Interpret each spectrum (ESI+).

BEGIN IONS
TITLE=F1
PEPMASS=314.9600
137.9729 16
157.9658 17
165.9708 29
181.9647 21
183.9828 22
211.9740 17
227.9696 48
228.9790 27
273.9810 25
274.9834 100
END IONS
Likely inorganic or metal-containing ion. Estimated probability 0.65. Retention 0.4 min.

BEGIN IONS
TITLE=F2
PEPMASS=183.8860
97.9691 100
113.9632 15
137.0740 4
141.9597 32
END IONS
Likely inorganic or metal-containing ion. Estimated probability 0.80. Retention 1.0 min.

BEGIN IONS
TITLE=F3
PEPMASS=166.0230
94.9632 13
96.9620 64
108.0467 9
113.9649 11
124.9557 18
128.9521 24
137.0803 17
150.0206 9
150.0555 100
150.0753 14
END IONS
Unassigned. Retention 0.5 min.

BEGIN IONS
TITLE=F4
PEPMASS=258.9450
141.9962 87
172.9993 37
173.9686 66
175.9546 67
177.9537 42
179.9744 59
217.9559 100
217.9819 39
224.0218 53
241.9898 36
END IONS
Likely inorganic or metal-containing ion. Estimated probability 0.65. Retention 0.7 min.

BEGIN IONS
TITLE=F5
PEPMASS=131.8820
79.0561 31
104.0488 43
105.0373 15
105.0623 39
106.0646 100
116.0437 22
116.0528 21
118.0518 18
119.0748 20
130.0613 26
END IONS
Not annotated. Retention 0.3 min.

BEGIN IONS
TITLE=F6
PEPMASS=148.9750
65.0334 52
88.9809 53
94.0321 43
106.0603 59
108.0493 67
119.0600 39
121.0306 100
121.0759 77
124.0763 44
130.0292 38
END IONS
Unassigned. Retention 0.7 min.

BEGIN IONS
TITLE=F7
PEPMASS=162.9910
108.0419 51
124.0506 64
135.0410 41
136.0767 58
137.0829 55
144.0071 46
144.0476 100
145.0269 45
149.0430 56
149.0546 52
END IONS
No confident match or formula. Retention 0.5 min.

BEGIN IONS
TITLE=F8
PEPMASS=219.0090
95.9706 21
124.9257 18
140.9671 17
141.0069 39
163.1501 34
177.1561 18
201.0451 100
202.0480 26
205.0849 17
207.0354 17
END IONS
No annotation. Retention 0.1 min.

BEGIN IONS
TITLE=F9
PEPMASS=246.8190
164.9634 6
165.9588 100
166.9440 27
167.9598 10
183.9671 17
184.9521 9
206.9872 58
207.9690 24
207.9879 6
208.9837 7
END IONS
Likely inorganic or metal-containing ion. Estimated probability 0.80. Retention 0.8 min.

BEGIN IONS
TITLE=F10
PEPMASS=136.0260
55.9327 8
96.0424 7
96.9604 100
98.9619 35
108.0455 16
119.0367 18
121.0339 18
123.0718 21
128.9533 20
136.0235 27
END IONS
Likely inorganic or metal-containing ion. Estimated probability 0.80. Retention 0.4 min.

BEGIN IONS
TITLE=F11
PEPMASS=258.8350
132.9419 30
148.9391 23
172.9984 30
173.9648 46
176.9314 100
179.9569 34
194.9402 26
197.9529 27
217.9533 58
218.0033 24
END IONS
Likely inorganic or metal-containing ion. Estimated probability 0.65. Retention 0.8 min.

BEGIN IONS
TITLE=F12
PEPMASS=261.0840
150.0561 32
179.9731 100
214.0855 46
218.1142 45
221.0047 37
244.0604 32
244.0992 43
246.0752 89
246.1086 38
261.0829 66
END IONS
Unassigned. Retention 0.3 min.

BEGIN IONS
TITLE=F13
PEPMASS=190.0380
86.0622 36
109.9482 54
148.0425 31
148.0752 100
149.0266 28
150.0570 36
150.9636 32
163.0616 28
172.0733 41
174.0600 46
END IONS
Unknown. Retention 0.9 min.

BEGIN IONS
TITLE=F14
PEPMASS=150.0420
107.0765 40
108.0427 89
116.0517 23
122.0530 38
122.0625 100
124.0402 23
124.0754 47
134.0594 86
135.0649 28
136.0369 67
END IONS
No annotation. Retention 0.3 min.

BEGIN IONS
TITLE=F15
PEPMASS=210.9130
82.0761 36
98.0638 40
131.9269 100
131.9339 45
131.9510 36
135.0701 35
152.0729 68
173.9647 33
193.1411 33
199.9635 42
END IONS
Tentative composition C5HClKN2OS+. Much of the strong signal is not assigned to this ion. Retention 0.7 min.

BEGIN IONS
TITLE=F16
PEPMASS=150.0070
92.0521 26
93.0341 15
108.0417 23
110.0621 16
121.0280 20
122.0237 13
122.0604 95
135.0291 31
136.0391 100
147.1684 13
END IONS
Unknown. Retention 0.9 min.

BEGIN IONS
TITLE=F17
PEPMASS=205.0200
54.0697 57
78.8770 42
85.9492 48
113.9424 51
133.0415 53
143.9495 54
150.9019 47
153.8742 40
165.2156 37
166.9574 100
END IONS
Likely inorganic or metal-containing ion. Estimated probability 0.65. Retention 0.3 min.

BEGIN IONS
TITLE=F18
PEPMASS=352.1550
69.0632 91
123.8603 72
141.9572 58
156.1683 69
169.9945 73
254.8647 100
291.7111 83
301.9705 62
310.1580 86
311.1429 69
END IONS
Tentative composition C21H22NO4+. Much of the strong signal is not assigned to this ion. Retention 0.2 min.

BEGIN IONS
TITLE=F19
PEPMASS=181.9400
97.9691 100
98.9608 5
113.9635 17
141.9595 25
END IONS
Likely inorganic or metal-containing ion. Estimated probability 0.80. Retention 0.5 min.

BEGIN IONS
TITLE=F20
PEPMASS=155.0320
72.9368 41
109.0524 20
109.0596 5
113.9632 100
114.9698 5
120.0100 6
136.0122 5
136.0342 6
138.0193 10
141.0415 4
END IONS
Likely inorganic or metal-containing ion. Estimated probability 0.80. Retention 1.0 min.

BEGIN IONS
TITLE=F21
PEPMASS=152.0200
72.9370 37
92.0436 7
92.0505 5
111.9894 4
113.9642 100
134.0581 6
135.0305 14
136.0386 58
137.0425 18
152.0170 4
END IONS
Likely inorganic or metal-containing ion. Estimated probability 0.80. Retention 0.9 min.

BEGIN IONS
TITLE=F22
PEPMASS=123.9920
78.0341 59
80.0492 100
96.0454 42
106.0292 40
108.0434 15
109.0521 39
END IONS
Unassigned. Retention 0.3 min.

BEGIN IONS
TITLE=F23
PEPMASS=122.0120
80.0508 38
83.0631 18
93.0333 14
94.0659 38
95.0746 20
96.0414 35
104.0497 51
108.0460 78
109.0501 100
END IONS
No annotation. Retention 0.5 min.

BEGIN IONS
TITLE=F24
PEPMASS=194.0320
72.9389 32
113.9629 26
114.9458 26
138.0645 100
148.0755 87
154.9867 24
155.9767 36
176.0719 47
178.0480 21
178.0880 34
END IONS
Unassigned. Retention 0.9 min.

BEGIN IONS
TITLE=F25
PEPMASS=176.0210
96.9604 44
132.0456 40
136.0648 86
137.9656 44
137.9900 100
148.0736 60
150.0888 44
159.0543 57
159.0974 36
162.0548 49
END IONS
Not annotated. Retention 0.9 min.

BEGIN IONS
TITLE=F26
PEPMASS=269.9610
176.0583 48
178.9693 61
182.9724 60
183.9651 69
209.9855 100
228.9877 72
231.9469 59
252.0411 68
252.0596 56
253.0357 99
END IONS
Likely inorganic or metal-containing ion. Estimated probability 0.65. Retention 0.4 min.

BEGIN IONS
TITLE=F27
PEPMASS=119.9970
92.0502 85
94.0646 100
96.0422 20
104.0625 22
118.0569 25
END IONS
No annotation. Retention 0.5 min.

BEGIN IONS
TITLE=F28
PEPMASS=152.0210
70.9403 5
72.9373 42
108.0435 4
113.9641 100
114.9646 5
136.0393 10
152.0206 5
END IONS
Likely inorganic or metal-containing ion. Estimated probability 0.80. Retention 0.4 min.

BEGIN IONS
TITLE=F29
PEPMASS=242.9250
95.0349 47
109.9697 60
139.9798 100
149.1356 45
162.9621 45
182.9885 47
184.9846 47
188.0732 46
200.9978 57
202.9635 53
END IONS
Likely inorganic or metal-containing ion. Estimated probability 0.65. Retention 0.5 min.

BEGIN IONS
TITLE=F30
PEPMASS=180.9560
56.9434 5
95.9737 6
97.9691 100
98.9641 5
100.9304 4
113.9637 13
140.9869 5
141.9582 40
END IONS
Likely inorganic or metal-containing ion. Estimated probability 0.80. Retention 0.8 min.

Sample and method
Organism: Lecanicillium psalliotae
MS platform: Xevo TQ MS
Sample metadata: strain: H35; medium: coffee
Dataset: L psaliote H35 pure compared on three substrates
Keywords: Hyperparasite fungi
